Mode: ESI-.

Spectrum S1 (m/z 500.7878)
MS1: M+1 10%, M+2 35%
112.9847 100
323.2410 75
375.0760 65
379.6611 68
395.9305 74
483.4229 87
Reads as inorganic or metal-containing ion. A better scan would help confirm this. Confidence 0.78. Retention time: 1266 s. CE 30.

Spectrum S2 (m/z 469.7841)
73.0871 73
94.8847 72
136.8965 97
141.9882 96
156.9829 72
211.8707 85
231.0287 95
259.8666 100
Reads as inorganic or metal-containing ion. Confidence 0.65. The spectrum may be mixed. Retention time: 1358 s. CE 30.

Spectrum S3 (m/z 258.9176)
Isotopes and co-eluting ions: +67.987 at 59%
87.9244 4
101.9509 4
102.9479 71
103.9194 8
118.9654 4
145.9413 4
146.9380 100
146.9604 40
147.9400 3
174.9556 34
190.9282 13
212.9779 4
Reads as inorganic or metal-containing ion. Confidence 0.80. Retention time: 1271 s. CE 30.

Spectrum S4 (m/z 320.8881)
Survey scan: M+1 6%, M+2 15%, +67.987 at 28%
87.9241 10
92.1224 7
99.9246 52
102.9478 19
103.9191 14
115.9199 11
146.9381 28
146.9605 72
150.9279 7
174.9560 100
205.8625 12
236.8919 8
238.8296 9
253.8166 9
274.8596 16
Reads as inorganic or metal-containing ion. Confidence 0.80. Retention time: 1263 s. CE 30.

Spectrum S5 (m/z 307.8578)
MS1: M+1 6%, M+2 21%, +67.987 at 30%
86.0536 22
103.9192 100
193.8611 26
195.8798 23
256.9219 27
Reads as inorganic or metal-containing ion. Confidence 0.65. Retention time: 1350 s. CE 30.

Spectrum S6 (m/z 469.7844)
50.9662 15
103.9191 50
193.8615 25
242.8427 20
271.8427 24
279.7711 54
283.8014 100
Reads as inorganic or metal-containing ion. Confidence 0.80. The spectrum may be mixed. Retention time: 1332 s. CE 30.

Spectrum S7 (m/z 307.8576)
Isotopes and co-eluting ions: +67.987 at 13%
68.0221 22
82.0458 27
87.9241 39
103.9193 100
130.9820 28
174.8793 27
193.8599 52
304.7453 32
Reads as inorganic or metal-containing ion. Confidence 0.80. Retention time: 1232 s. CE 30.

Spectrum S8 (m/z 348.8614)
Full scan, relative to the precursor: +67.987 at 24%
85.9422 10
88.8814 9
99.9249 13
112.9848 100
Reads as inorganic or metal-containing ion. Confidence 0.65. Retention time: 1345 s. CE 30.

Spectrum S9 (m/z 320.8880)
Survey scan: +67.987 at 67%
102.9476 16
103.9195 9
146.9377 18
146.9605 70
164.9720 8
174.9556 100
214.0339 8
Reads as inorganic or metal-containing ion. Confidence 0.80. Retention time: 1326 s. CE 30.

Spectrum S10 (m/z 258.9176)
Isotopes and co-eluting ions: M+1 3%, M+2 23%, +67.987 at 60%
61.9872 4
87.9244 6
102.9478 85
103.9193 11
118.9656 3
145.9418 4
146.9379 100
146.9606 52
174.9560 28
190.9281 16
Reads as inorganic or metal-containing ion. Confidence 0.80. Retention time: 1237 s. CE 30.

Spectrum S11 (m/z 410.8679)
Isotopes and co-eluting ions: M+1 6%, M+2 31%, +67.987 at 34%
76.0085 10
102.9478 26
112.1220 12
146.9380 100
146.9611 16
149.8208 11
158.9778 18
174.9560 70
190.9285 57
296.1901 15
Reads as inorganic or metal-containing ion. Confidence 0.80. Retention time: 1398 s. CE 30.

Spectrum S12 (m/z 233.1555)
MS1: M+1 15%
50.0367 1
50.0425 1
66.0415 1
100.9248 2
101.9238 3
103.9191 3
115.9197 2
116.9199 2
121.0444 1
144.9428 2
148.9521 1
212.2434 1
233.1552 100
Reads as inorganic or metal-containing ion. Confidence 0.80. Retention time: 1283 s. CE 30.

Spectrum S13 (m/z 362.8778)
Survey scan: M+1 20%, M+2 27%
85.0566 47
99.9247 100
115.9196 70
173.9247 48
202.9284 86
Reads as inorganic or metal-containing ion. Confidence 0.65. Retention time: 1403 s. CE 30.

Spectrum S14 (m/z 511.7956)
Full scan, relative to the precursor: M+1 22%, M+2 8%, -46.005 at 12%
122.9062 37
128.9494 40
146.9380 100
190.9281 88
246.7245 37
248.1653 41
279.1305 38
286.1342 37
Reads as inorganic or metal-containing ion. Confidence 0.65. Retention time: 1378 s. CE 30.

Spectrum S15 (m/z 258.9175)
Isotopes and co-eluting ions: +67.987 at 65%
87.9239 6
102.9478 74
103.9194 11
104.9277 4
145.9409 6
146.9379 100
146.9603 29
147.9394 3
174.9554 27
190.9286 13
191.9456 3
Reads as inorganic or metal-containing ion. Confidence 0.80. Retention time: 1358 s. CE 30.

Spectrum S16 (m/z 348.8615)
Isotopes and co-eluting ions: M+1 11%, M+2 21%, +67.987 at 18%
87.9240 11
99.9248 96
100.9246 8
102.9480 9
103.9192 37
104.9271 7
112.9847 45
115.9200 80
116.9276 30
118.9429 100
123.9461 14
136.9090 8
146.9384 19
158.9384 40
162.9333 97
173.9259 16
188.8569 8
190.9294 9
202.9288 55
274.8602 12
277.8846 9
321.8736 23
Reads as inorganic or metal-containing ion. Confidence 0.80. Retention time: 1403 s. CE 30.

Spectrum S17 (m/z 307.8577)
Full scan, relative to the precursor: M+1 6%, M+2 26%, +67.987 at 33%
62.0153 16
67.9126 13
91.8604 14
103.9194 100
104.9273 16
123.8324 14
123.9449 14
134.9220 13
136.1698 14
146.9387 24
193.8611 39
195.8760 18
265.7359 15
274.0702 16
Reads as inorganic or metal-containing ion. Confidence 0.65. Retention time: 1269 s. CE 30.

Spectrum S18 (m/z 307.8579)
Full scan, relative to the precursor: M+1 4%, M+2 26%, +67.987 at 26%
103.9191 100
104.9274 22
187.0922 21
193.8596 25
Reads as inorganic or metal-containing ion. Confidence 0.65. Retention time: 1413 s. CE 30.

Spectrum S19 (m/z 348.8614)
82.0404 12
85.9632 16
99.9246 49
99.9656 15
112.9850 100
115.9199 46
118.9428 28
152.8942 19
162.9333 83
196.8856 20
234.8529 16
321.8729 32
Reads as inorganic or metal-containing ion. Confidence 0.80. The spectrum may be mixed. Retention time: 1269 s. CE 30.

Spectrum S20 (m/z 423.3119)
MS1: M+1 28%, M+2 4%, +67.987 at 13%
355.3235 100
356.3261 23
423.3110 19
Ranked ion formulas (unconfirmed): C25H43O5- 0.88. Retention time: 1229 s. CE 30.

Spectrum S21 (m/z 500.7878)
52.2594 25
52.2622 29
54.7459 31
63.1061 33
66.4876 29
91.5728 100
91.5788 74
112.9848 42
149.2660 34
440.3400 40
Reads as inorganic or metal-containing ion. A better scan would help confirm this. Confidence 0.78. Retention time: 1358 s. CE 30.

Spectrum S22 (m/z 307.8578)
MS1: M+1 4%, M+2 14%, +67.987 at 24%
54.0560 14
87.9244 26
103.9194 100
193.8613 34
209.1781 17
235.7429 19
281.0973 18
Reads as inorganic or metal-containing ion. Confidence 0.80. Retention time: 1309 s. CE 30.

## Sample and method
Species named by the depositors: Reticulitermes speratus
Mass spectrometer: Q Exactive
This injection: tissue: King food; organism: Reticulitermes speratus; isolate: KF_MT548
